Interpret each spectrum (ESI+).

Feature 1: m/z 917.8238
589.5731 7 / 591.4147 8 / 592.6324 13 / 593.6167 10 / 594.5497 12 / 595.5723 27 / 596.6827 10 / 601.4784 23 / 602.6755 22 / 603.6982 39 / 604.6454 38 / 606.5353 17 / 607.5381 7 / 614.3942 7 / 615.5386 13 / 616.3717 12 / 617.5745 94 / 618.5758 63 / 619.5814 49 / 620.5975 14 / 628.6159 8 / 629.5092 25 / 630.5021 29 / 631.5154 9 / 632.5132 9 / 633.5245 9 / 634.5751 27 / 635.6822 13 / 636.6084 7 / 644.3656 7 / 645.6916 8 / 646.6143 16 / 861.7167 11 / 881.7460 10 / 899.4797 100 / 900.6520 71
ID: Tentative composition C57H109N2O6+. This scan alone may not settle the call. It comes off at 1684 s.

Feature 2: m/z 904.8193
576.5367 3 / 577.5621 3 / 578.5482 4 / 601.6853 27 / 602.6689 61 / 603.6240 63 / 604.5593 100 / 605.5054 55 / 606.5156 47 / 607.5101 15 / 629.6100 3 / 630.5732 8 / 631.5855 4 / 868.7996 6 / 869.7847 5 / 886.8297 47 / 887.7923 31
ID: Tentative composition C57H108NO6+. What was isolated is the M+2 isotope of that ion. It comes off at 1686 s.

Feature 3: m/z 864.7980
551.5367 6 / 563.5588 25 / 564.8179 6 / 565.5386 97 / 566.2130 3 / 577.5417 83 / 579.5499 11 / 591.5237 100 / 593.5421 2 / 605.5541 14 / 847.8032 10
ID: Composition C54H106NO6+; not identified further. This scan alone may not settle the call. It comes off at 1697 s.
Annotated peaks: 551.5367 C36H71O3+; 591.5237 C37H69NO4+•

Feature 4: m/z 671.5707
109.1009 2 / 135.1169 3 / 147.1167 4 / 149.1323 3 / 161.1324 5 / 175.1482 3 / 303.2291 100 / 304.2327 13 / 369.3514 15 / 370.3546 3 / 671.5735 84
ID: Tentatively the lipid CE 18:2 (C45H76O2, [M+Na]+). It comes off at 1698 s.
Annotated peaks: 147.1167 C11H15+; 161.1324 C12H17+; 303.2291 C18H32NaO2+; 369.3514 C27H45+; 671.5735 C45H76NaO2+ precursor

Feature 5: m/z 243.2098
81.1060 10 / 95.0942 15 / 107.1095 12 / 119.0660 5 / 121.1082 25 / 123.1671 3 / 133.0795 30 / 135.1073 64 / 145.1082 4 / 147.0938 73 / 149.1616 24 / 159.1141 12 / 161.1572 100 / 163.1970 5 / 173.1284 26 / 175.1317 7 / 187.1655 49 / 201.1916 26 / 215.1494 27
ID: Composition C18H27+; not identified further. This scan alone may not settle the call. Much of the strong signal is not assigned to this ion. It comes off at 1699 s.

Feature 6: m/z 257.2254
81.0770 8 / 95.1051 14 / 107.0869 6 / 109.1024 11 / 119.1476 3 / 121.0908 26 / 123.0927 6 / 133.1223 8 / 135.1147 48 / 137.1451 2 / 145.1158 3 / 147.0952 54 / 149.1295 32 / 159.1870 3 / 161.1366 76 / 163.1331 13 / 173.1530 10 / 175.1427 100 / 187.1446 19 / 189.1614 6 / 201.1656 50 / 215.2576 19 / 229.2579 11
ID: Tentative composition C19H29+. Much of the strong signal is not assigned to this ion. It comes off at 1700 s.

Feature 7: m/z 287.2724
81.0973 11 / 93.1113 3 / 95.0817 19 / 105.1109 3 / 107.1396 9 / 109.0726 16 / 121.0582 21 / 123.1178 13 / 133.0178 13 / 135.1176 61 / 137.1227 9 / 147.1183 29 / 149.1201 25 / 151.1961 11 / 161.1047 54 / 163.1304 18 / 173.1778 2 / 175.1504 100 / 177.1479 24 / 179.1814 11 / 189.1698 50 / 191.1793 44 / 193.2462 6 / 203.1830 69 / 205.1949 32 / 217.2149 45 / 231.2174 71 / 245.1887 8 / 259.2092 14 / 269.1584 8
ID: Composition C21H35+; not identified further. This scan alone may not settle the call. Much of the strong signal is not assigned to this ion. It comes off at 1703 s.

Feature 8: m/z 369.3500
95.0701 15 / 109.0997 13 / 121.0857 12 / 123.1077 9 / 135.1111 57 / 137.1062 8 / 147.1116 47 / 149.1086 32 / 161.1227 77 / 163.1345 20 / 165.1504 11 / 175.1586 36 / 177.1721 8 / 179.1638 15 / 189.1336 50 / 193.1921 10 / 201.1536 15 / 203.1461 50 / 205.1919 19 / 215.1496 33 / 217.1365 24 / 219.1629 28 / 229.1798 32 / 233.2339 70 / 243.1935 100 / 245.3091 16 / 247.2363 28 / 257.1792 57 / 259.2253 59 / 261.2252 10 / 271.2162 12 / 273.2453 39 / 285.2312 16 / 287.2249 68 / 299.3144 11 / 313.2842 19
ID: Tentative composition C27H45+. This scan alone may not settle the call. Much of the strong signal is not assigned to this ion. It comes off at 1705 s.

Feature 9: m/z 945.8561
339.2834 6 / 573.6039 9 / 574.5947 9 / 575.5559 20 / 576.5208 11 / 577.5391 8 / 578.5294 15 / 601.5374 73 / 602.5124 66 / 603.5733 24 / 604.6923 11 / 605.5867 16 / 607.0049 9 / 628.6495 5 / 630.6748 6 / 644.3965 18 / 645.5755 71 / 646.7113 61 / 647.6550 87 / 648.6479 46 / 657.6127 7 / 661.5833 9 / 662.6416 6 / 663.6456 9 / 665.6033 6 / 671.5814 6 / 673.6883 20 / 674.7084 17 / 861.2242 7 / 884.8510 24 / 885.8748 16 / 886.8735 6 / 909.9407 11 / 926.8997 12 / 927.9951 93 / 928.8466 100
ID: Tentative composition C59H113N2O6+. Another ion of the same compound would help confirm this. It comes off at 1710 s.
Annotated peaks: 576.5208 C33H70NO6+; 601.5374 C36H73O6+; 602.5124 C38H68NO4+; 603.5733 C40H75O3+; 605.5867 C40H77O3+; 645.5755 C37H77N2O6+; 657.6127 C39H81N2O5+; 662.6416 C43H84NO3+; 673.6883 C46H89O2+

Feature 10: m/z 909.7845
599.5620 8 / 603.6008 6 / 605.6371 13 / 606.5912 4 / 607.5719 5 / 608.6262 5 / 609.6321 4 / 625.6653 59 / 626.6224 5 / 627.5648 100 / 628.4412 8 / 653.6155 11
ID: Composition C57H106NaO6+; not identified further. This scan alone may not settle the call. It comes off at 1710 s.

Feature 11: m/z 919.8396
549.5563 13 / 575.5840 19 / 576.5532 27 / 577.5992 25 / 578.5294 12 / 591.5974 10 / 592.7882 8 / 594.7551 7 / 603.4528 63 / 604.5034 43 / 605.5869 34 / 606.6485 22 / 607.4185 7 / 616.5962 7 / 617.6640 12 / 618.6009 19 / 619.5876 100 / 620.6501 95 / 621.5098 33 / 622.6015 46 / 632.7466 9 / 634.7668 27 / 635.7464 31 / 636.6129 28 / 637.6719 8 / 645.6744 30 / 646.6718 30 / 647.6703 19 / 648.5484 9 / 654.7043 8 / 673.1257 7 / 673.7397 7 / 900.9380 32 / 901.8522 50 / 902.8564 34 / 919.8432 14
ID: Tentative composition C57H111N2O6+. This scan alone may not settle the call. It comes off at 1712 s.

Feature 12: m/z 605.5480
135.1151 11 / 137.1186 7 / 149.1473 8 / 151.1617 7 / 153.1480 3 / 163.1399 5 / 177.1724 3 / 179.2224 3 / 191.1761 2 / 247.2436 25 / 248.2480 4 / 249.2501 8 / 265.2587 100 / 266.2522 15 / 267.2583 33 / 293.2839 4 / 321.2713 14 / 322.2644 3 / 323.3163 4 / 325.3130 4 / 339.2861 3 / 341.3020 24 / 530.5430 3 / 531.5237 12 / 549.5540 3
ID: Tentative composition C39H73O4+. Much of the strong signal is not assigned to this ion. It comes off at 1712 s.

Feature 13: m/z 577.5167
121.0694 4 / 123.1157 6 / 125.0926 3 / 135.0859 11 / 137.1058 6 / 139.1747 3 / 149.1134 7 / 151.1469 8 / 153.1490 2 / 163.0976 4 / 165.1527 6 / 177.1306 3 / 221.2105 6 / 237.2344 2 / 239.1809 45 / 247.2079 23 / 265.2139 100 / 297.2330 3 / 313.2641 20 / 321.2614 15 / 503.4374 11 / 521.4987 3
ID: Composition C37H69O4+; not identified further. This scan alone may not settle the call. It comes off at 1713 s.

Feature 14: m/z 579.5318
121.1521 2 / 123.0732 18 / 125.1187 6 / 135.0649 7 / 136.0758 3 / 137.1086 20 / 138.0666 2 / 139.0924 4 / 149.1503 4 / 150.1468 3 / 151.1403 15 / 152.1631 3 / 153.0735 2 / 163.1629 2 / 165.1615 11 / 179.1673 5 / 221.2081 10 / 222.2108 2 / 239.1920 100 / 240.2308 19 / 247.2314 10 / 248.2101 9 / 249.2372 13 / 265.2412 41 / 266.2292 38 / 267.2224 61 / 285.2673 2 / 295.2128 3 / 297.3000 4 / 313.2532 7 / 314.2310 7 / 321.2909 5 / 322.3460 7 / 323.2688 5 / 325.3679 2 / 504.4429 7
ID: Composition C37H71O4+; not identified further. This scan alone may not settle the call. Much of the strong signal is not assigned to this ion. It comes off at 1715 s.

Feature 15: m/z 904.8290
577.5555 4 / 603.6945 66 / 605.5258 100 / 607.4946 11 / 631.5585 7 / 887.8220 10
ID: Tentative composition C57H110NO6+. Much of the strong signal is not assigned to this ion. It comes off at 1716 s.

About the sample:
Organism: Homo sapiens
Extract: modified Folch chloroform/methanol
Material: plasma
Method: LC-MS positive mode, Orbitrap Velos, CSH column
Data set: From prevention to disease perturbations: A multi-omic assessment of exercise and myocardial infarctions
